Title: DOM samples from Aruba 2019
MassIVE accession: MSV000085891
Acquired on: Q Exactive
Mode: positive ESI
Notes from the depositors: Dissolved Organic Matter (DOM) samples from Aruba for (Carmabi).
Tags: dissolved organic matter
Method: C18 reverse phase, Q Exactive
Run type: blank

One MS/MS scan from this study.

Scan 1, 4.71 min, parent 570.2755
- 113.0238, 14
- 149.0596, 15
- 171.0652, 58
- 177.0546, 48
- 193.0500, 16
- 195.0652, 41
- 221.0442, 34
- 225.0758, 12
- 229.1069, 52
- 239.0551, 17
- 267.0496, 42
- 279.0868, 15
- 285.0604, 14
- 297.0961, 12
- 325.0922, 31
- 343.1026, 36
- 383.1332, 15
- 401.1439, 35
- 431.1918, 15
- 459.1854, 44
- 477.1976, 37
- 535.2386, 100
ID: Precursor loses H2O + NH3 to 535.2386. Small ions: 113.0238 C5H5O3+.
